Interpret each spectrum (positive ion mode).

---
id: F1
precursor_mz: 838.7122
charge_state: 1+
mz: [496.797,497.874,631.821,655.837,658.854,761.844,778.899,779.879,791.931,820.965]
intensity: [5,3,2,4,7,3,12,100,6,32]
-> Best ion formula, uncertain: C50H96NO8+. Another ion of the same compound would help confirm this. Some main peaks are unassigned, so the spectrum may be mixed. Eluted at 3828 s.

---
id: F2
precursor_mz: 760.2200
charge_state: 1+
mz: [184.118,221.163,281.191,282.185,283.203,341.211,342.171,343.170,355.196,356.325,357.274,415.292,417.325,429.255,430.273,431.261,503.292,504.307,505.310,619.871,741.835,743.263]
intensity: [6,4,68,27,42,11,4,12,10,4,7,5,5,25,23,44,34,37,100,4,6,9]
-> Likely siloxane background ion. A better scan would help confirm this. Eluted at 3828 s.

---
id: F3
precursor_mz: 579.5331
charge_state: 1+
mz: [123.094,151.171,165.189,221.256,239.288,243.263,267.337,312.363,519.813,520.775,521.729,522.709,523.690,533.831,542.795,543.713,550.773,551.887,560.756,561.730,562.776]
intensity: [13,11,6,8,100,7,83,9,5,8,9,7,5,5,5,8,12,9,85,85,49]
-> Composition C37H71O4+; not identified further. A better scan would help confirm this. Eluted at 3829 s.

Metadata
Organism or sample type: Homo sapiens
MS platform: LTQ Orbitrap Velos
This injection: material: primary human airway epithelial cells; time: 36 h; treatment: mock infection; method: lipidomics LC-MS/MS positive mode, HSS T3 column, LTQ Orbitrap Velos
Dataset: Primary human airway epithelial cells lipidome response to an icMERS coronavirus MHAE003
